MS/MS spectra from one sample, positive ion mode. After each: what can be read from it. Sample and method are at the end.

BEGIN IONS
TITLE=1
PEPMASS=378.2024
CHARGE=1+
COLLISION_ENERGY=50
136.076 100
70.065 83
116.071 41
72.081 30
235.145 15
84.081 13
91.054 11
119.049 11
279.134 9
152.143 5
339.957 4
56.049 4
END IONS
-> Tentatively Val-Tyr-Pro, CC(C)C(N)C(=O)NC(Cc1ccc(O)cc1)C(=O)N1CCCC1C(=O)O or a related isomer (C19H27N3O5, [M+H]+). Class: Carboxylic acids and derivatives. Estimated probability 0.51. RT 5.6 min.
Structure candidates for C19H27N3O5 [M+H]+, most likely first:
0.51 Val-Tyr-Pro, CC(C)C(N)C(=O)NC(Cc1ccc(O)cc1)C(=O)N1CCCC1C(=O)O
0.05 Tyr-Val-Pro, CC(C)C(NC(=O)C(N)Cc1ccc(O)cc1)C(=O)N1CCCC1C(=O)O
0.44 something else
Peaks:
70.065 C4H8N+
72.081 C4H10N+
84.081 C5H10N+
91.054 C7H7+
116.071 C5H10NO2+
119.049 C8H7O+
136.076 C8H10NO+
152.143 C10H18N+
279.134 C14H19N2O4+ loss of C5H9NO

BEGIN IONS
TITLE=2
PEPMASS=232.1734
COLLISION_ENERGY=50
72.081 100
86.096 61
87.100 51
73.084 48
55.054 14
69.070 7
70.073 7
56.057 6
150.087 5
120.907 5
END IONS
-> Tentatively ValylIsoleucine, CCC(C)C(NC(=O)C(N)C(C)C)C(=O)O or a related isomer (C11H22N2O3, [M+H]+). Class: Carboxylic acids and derivatives. The selected precursor is its M+1 isotope peak. Estimated probability 0.51. RT 5.6 min.

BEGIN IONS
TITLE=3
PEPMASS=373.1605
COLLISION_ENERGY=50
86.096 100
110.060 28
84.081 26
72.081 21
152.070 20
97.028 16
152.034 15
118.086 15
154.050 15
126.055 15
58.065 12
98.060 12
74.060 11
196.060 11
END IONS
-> Small ions: 154.050 C7H8NO3+, 152.070 C8H10NO2+, 126.055 C6H8NO2+, 118.086 C5H12NO2+, 110.060 C6H8NO+, 98.060 C5H8NO+, 97.028 C5H5O2+, 86.096 C5H12N+, 84.081 C5H10N+, 74.060 C3H8NO+, 72.081 C4H10N+, 58.065 C3H8N+. Often a marker: 86.096 (leucine or isoleucine immonium), 84.081 (lysine or pipecolate immonium); isomers are possible. No confident formula. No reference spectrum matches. RT 5.6 min.

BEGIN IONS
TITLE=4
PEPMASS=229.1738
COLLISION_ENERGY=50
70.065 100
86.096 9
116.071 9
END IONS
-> Tentative composition C11H22N3O2+. The selected precursor is its M+1 isotope peak. Estimated probability 0.82. The spectrum may be mixed. RT 5.6 min.

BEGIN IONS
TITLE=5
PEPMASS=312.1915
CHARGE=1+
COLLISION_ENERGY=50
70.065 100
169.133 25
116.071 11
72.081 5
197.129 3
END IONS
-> Tentatively Pro-Val-Pro, CC(C)C(NC(=O)C1CCCN1)C(=O)N1CCCC1C(=O)O or a related isomer (C15H25N3O4, [M+H]+). Class: Carboxylic acids and derivatives. Estimated probability 0.64. RT 5.6 min.
Structure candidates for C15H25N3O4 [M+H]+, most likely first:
0.64 Pro-Val-Pro, CC(C)C(NC(=O)C1CCCN1)C(=O)N1CCCC1C(=O)O
0.06 Val-pro-pro, CC(C)C(N)C(=O)N1CCCC1C(=O)N1CCCC1C(=O)O
0.30 something else
Peaks:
70.065 C4H8N+
72.081 C4H10N+
116.071 C5H10NO2+
169.133 C9H17N2O+

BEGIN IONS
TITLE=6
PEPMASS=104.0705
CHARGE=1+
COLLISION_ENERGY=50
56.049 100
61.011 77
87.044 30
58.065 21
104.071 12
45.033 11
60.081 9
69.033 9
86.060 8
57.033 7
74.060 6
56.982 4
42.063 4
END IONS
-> Likely formula C4H9NO2 ([M+H]+, ion C4H10NO2+). Estimated probability 0.86. RT 5.6 min.
Structure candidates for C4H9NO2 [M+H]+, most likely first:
0.11 (3-aminooxetan-3-yl)methanol, NC1(CO)COC1
0.89 something else
Peaks:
45.033 C2H5O+ loss of C2H5NO
56.049 C3H6N+ loss of CH4O2
57.033 C3H5O+ loss of CH5NO
58.065 C3H8N+ loss of CH2O2
60.081 C3H10N+ loss of CO2
69.033 C4H5O+ loss of H2O + NH3
74.060 C3H8NO+ loss of CH2O
86.060 C4H8NO+ loss of H2O
87.044 C4H7O2+ loss of NH3
104.071 C4H10NO2+ (precursor)

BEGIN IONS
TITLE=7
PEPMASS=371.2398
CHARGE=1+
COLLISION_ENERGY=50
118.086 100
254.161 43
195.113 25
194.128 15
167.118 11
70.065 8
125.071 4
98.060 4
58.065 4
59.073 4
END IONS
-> Ranked ion formulas (unconfirmed): C16H31N6O4+, score 0.59. Top candidate: [M+H]+ of C16H30N6O4. Assuming C16H31N6O4+: assigned ions: 254.161 C11H20N5O2+, 195.113 C10H15N2O2+, 194.128 C10H16N3O+, 167.118 C9H15N2O+, 125.071 C6H9N2O+, 118.086 C5H12NO2+, 98.060 C5H8NO+, 70.065 C4H8N+, 58.065 C3H8N+. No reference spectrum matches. RT 5.6 min.

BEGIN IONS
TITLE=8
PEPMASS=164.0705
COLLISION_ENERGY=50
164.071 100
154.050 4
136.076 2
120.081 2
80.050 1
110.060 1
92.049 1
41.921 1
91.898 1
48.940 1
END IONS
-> Tentative composition C9H10NO2+. Estimated probability 0.73. RT 5.6 min.
Structure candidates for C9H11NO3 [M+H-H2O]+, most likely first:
0.14 1-ethyl-6-methyl-4-oxopyridine-3-carboxylic acid, CCn1cc(C(=O)O)c(=O)cc1C
0.86 something else
Peaks:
80.050 C5H6N+ loss of C4H4O2
92.049 C6H6N+ loss of C3H4O2
110.060 C6H8NO+ loss of C3H2O
120.081 C8H10N+ loss of CO2
136.076 C8H10NO+ loss of CO
164.071 C9H10NO2+ (precursor)

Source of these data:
Organism or sample type: Escherichia coli
Instrument: Thermo Orbitrap Exploris 240
Treatment: untreated growth control
Time: 0 h
Material: culture supernatant
Strain: clinical isolate
Dataset: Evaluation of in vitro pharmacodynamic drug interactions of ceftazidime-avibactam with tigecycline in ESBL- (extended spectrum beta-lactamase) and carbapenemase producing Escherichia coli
